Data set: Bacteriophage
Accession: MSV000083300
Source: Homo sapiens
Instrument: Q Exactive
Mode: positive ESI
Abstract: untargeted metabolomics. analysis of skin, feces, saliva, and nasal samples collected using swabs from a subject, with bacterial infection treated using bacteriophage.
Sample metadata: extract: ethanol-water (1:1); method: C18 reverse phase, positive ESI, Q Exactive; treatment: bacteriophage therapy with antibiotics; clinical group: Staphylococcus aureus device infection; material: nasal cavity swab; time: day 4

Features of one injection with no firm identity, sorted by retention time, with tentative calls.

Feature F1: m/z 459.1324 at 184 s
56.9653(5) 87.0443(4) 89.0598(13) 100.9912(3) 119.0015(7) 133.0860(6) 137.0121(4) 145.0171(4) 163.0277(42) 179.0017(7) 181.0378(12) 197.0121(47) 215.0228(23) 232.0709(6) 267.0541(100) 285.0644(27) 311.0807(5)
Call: By mass alone: 133.0860 C6H13O3+, 89.0598 C4H9O2+.

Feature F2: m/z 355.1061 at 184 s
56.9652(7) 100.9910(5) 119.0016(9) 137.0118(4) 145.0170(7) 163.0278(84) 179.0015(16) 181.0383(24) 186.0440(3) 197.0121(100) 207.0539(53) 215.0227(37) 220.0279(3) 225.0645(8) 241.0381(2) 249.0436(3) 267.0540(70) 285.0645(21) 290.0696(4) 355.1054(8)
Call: Likely metal adduct ion.

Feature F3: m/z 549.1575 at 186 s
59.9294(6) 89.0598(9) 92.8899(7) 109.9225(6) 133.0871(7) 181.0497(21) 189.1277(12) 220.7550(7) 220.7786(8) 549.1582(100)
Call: Best ion formula, uncertain: C24H30NaO13+. This scan alone may not settle the call.
Fragment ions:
89.0598: C4H9O2+
181.0497: C9H9O4+
189.1277: C13H17O+
549.1582: precursor

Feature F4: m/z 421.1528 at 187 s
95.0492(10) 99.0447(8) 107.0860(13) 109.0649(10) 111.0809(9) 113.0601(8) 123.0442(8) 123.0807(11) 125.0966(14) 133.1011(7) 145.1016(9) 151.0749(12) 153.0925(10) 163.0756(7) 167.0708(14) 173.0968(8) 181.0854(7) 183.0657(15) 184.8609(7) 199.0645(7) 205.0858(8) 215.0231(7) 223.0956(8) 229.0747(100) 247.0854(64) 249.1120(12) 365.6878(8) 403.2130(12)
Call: By mass alone: 167.0708 C9H11O3+, 145.1016 C11H13+, 133.1011 C10H13+, 125.0966 C8H13O+, 123.0807 C8H11O+, 123.0442 C7H7O2+, 113.0601 C6H9O2+, 111.0809 C7H11O+, 109.0649 C7H9O+, 107.0860 C8H11+, 95.0492 C6H7O+.

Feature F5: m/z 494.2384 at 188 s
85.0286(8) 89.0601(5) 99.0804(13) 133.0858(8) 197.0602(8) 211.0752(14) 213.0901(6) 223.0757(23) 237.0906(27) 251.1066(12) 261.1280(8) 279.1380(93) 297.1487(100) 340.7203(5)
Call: [M+NH4]+ of C25H32O9; a weak lead is OCC1OC(OC2CCc3ccc(O)c(c3)-c3cc(ccc3O)CCC(O)C2)C(O)C(O)C1O or something close to it.
Chance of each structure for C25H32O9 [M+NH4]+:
26% OCC1OC(OC2CCc3ccc(O)c(c3)-c3cc(ccc3O)CCC(O)C2)C(O)C(O)C1O
74% none of these
Fragment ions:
85.0286: C4H5O2+
89.0601: C4H9O2+
99.0804: C6H11O+
133.0858: C6H13O3+
197.0602: C13H9O2+
211.0752: C14H11O2+
213.0901: C14H13O2+
223.0757: C15H11O2+
237.0906: C16H13O2+
251.1066: C17H15O2+
261.1280: C19H17O+
297.1487: C19H21O3+

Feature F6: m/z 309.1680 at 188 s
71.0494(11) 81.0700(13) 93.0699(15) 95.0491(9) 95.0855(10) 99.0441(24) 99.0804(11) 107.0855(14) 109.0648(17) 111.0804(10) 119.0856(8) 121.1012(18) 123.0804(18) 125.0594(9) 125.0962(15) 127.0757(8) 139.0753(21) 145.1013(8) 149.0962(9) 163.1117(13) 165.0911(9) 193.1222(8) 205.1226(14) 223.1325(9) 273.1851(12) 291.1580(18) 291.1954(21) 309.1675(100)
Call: Losses from the precursor: H2O to 291.1580. By mass alone: 165.0911 C10H13O2+, 163.1117 C11H15O+, 149.0962 C10H13O+, 145.1013 C11H13+, 127.0757 C7H11O2+, 125.0962 C8H13O+, 125.0594 C7H9O2+, 123.0804 C8H11O+, 121.1012 C9H13+, 119.0856 C9H11+, 111.0804 C7H11O+, 109.0648 C7H9O+, 107.0855 C8H11+, 99.0804 C6H11O+, 99.0441 C5H7O2+, 95.0855 C7H11+, 95.0491 C6H7O+, 93.0699 C7H9+, 81.0700 C6H9+, 71.0494 C4H7O+.

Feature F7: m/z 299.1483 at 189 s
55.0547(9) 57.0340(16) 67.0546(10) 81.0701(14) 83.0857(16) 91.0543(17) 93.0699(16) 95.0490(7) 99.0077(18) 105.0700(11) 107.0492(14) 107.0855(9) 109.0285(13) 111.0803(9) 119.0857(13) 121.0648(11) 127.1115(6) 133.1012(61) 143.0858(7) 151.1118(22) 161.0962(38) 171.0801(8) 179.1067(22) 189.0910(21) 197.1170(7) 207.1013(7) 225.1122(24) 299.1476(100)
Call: Ion C15H23O6+, likely [M+H]+ of C15H22O6; structure open.
Fragment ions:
55.0547: C4H7+
57.0340: C3H5O+
67.0546: C5H7+
81.0701: C6H9+
83.0857: C6H11+
91.0543: C7H7+
93.0699: C7H9+
95.0490: C6H7O+
99.0077: C4H3O3+
105.0700: C8H9+
107.0492: C7H7O+
107.0855: C8H11+
109.0285: C6H5O2+
111.0803: C7H11O+
119.0857: C9H11+
121.0648: C8H9O+
127.1115: C8H15O+
133.1012: C10H13+
143.0858: C11H11+
151.1118: C10H15O+
161.0962: C11H13O+
171.0801: C12H11O+
179.1067: C11H15O2+
189.0910: C12H13O2+
197.1170: C11H17O3+
207.1013: C12H15O3+ (C3H8O3 lost)
225.1122: C12H17O4+ (C3H6O2 lost)
299.1476: precursor

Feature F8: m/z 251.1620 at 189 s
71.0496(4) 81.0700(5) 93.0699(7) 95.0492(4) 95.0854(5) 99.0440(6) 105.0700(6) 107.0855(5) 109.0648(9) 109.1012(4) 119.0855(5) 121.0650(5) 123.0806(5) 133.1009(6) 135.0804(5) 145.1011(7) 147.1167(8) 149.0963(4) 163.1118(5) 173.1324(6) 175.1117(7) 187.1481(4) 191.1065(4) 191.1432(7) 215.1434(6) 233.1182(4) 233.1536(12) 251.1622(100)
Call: By mass alone: 147.1167 C11H15+, 133.1009 C10H13+, 109.1012 C8H13+, 99.0440 C5H7O2+, 95.0854 C7H11+, 81.0700 C6H9+, 71.0496 C4H7O+.

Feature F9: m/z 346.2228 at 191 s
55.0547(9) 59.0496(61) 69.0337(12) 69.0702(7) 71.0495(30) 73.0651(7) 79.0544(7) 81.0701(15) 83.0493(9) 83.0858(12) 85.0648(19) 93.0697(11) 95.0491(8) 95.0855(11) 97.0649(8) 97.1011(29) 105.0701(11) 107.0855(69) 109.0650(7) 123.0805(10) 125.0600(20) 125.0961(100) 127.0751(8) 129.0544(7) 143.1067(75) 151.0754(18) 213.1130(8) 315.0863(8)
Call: Ion C17H32NO6+, likely [M+NH4]+ of C17H28O6; structure open.
Fragment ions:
55.0547: C4H7+
59.0496: C3H7O+
69.0337: C4H5O+
69.0702: C5H9+
71.0495: C4H7O+
73.0651: C4H9O+
79.0544: C6H7+
81.0701: C6H9+
83.0493: C5H7O+
83.0858: C6H11+
85.0648: C5H9O+
93.0697: C7H9+
95.0491: C6H7O+
95.0855: C7H11+
97.0649: C6H9O+
97.1011: C7H13+
105.0701: C8H9+
107.0855: C8H11+
109.0650: C7H9O+
123.0805: C8H11O+
125.0600: C7H9O2+
125.0961: C8H13O+
127.0751: C7H11O2+
129.0544: C6H9O3+
143.1067: C8H15O2+
151.0754: C9H11O2+
213.1130: C11H17O4+

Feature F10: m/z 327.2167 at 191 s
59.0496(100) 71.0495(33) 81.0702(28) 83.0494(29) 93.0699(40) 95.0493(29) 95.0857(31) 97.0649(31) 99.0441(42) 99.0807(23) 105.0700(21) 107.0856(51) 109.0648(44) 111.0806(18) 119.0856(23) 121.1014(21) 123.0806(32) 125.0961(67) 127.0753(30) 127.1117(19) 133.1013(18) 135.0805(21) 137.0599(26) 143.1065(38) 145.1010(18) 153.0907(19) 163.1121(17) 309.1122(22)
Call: Ion C18H31O5+, likely [M+H]+ of C18H30O5; structure open.
Fragment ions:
59.0496: C3H7O+
71.0495: C4H7O+
81.0702: C6H9+
83.0494: C5H7O+
93.0699: C7H9+
95.0493: C6H7O+
95.0857: C7H11+
97.0649: C6H9O+
99.0441: C5H7O2+
99.0807: C6H11O+
105.0700: C8H9+
107.0856: C8H11+
109.0648: C7H9O+
111.0806: C7H11O+
119.0856: C9H11+
121.1014: C9H13+
123.0806: C8H11O+
125.0961: C8H13O+
127.0753: C7H11O2+
127.1117: C8H15O+
133.1013: C10H13+
135.0805: C9H11O+
137.0599: C8H9O2+
143.1065: C8H15O2+
145.1010: C11H13+
153.0907: C9H13O2+
163.1121: C11H15O+

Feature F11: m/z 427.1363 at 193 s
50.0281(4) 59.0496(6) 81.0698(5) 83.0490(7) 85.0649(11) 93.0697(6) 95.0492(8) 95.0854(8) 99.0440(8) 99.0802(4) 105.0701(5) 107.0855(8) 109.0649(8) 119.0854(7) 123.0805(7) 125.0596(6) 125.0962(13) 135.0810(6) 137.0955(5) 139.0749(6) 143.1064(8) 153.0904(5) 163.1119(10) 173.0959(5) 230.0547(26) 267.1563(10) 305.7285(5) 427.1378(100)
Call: Best ion formula, uncertain: C21H24NaO8+.
Fragment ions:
59.0496: C3H7O+
81.0698: C6H9+
83.0490: C5H7O+
85.0649: C5H9O+
93.0697: C7H9+
95.0492: C6H7O+
95.0854: C7H11+
99.0440: C5H7O2+
99.0802: C6H11O+
105.0701: C8H9+
107.0855: C8H11+
109.0649: C7H9O+
119.0854: C9H11+
123.0805: C8H11O+
125.0596: C7H9O2+
125.0962: C8H13O+
135.0810: C9H11O+
137.0955: C9H13O+
139.0749: C8H11O2+
143.1064: C8H15O2+
153.0904: C9H13O2+
163.1119: C11H15O+
173.0959: C12H13O+
230.0547: C11H11NaO4+•
427.1378: precursor

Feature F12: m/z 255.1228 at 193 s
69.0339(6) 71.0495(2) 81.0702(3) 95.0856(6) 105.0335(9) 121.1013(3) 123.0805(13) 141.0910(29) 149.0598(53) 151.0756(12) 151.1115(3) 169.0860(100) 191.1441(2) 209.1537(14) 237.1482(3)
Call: Ion C13H19O5+, likely [M+H]+ of C13H18O5; structure open.
Fragment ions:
69.0339: C4H5O+
95.0856: C7H11+
105.0335: C7H5O+
123.0805: C8H11O+
141.0910: C8H13O2+
149.0598: C9H9O2+
151.0756: C9H11O2+
169.0860: C9H13O3+ (C4H6O2 lost)

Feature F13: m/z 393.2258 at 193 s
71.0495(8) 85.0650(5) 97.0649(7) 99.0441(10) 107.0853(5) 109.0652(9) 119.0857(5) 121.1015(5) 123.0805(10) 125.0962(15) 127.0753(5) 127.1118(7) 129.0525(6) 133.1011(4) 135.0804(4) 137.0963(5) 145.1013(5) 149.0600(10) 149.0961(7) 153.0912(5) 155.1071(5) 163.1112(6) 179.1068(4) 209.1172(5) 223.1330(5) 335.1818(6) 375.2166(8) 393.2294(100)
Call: Losses from the precursor: H2O to 375.2166. Candidate ion formulas, none certain: C22H33O6+ (91% of fragment height). If C22H33O6+: main product ions: 375.2166 C22H31O5+, 223.1330 C13H19O3+, 209.1172 C12H17O3+, 179.1068 C11H15O2+, 163.1112 C11H15O+, 155.1071 C9H15O2+, 153.0912 C9H13O2+, 149.0961 C10H13O+, 149.0600 C9H9O2+, 145.1013 C11H13+, 137.0963 C9H13O+, 135.0804 C9H11O+, 133.1011 C10H13+, 127.1118 C8H15O+, 127.0753 C7H11O2+, 125.0962 C8H13O+, 123.0805 C8H11O+, 121.1015 C9H13+, 119.0857 C9H11+, 109.0652 C7H9O+, 107.0853 C8H11+, 99.0441 C5H7O2+, 97.0649 C6H9O+, 85.0650 C5H9O+, 71.0495 C4H7O+.

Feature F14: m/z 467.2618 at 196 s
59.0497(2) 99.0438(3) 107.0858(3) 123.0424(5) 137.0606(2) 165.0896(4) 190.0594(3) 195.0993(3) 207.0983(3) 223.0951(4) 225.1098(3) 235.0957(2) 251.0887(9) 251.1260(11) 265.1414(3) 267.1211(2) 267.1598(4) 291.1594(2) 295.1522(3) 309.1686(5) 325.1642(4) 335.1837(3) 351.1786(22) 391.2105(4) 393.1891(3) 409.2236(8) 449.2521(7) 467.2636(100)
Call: Ion C23H40NaO8+, likely [M+Na]+ of C23H40O8; structure open.
Fragment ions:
59.0497: C3H7O+
99.0438: C5H7O2+
107.0858: C8H11+
123.0424: C5H8NaO2+
137.0606: C8H9O2+
165.0896: C8H14NaO2+
190.0594: C9H11NaO3+•
195.0993: C9H16NaO3+
207.0983: C10H16NaO3+
225.1098: C10H18NaO4+
235.0957: C13H15O4+
251.0887: C11H16NaO5+
251.1260: C12H20NaO4+
265.1414: C13H22NaO4+
267.1211: C12H20NaO5+
267.1598: C15H23O4+
295.1522: C14H24NaO5+
309.1686: C17H25O5+
325.1642: C17H25O6+
335.1837: C17H28NaO5+
351.1786: C17H28NaO6+
393.1891: C19H30NaO7+ (C4H10O lost)
449.2521: C23H38NaO7+ (H2O lost)
467.2636: precursor

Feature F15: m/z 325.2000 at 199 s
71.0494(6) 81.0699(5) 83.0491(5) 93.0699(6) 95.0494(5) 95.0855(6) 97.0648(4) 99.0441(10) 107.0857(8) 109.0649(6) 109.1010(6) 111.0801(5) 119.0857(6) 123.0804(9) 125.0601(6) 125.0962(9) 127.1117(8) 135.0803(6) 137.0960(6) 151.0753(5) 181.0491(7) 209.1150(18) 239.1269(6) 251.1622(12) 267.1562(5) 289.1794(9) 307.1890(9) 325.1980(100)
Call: Losses from the precursor: H2O to 307.1890, 2 H2O to 289.1794. By mass alone: 137.0960 C9H13O+, 135.0803 C9H11O+, 127.1117 C8H15O+, 125.0962 C8H13O+, 125.0601 C7H9O2+, 123.0804 C8H11O+, 119.0857 C9H11+, 111.0801 C7H11O+, 109.1010 C8H13+, 109.0649 C7H9O+, 107.0857 C8H11+, 99.0441 C5H7O2+, 97.0648 C6H9O+, 95.0855 C7H11+, 95.0494 C6H7O+, 93.0699 C7H9+, 83.0491 C5H7O+, 81.0699 C6H9+, 71.0494 C4H7O+.

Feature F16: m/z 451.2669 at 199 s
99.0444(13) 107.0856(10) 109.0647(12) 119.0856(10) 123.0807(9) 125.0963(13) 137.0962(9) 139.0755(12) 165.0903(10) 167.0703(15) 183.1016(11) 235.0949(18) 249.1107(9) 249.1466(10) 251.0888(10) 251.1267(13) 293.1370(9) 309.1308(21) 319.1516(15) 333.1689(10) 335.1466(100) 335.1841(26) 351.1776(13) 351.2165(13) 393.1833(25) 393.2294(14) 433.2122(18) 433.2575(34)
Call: Best ion formula, uncertain: C23H40NaO7+. This scan alone may not settle the call.
Fragment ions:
99.0444: C5H7O2+
107.0856: C8H11+
109.0647: C7H9O+
119.0856: C9H11+
123.0807: C8H11O+
125.0963: C8H13O+
137.0962: C9H13O+
139.0755: C8H11O2+
165.0903: C10H13O2+
167.0703: C9H11O3+
183.1016: C10H15O3+
235.0949: C11H16NaO4+
249.1466: C13H22NaO3+
251.0888: C11H16NaO5+
309.1308: C14H22NaO6+
319.1516: C16H24NaO5+
335.1466: C16H24NaO6+
351.1776: C17H28NaO6+
351.2165: C20H31O5+

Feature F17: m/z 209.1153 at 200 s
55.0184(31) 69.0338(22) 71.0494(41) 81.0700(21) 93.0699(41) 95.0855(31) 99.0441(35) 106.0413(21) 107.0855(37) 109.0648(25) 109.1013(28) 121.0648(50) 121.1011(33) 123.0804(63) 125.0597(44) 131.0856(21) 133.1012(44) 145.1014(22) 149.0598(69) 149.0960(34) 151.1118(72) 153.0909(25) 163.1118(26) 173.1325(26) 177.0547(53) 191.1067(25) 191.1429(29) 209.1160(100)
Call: Best ion formula, uncertain: C10H18NaO3+. The call may need more than this one scan.
Fragment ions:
55.0184: C3H3O+
69.0338: C4H5O+
71.0494: C4H7O+
81.0700: C6H9+
93.0699: C7H9+
95.0855: C7H11+
99.0441: C5H7O2+
107.0855: C8H11+
109.0648: C7H9O+
109.1013: C8H13+
121.0648: C8H9O+ (C2H9NaO2 lost)
121.1011: C9H13+ (CH5NaO3 lost)
123.0804: C8H11O+ (C2H7NaO2 lost)
125.0597: C7H9O2+ (C3H9NaO lost)
131.0856: C10H11+ (H7NaO3 lost)
133.1012: C10H13+ (H5NaO3 lost)
149.0960: C10H13O+ (H5NaO2 lost)
151.1118: C10H15O+ (H3NaO2 lost)
153.0909: C9H13O2+ (CH5NaO lost)
209.1160: precursor

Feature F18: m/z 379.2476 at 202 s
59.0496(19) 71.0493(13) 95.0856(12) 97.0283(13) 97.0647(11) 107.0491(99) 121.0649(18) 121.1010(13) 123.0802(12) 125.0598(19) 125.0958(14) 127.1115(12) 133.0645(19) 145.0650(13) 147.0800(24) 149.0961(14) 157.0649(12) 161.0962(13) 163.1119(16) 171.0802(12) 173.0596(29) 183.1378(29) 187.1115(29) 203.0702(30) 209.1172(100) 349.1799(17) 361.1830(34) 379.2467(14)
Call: Ion C22H35O5+, likely [M+H]+ of C22H34O5; structure open.
Fragment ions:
59.0496: C3H7O+
71.0493: C4H7O+
95.0856: C7H11+
97.0283: C5H5O2+
97.0647: C6H9O+
107.0491: C7H7O+
121.0649: C8H9O+
121.1010: C9H13+
123.0802: C8H11O+
125.0598: C7H9O2+
125.0958: C8H13O+
127.1115: C8H15O+
133.0645: C9H9O+
145.0650: C10H9O+
147.0800: C10H11O+
149.0961: C10H13O+
157.0649: C11H9O+
161.0962: C11H13O+
163.1119: C11H15O+
171.0802: C12H11O+
173.0596: C11H9O2+
183.1378: C11H19O2+
187.1115: C13H15O+
203.0702: C12H11O3+
209.1172: C12H17O3+
379.2467: precursor

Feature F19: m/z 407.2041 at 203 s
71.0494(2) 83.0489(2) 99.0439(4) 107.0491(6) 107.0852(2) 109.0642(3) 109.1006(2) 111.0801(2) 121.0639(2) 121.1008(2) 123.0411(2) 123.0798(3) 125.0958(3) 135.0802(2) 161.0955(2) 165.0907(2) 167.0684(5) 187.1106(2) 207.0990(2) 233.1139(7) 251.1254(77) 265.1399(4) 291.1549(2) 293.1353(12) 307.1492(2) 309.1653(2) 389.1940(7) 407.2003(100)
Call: By mass alone: 107.0491 C7H7O+, 99.0439 C5H7O2+.
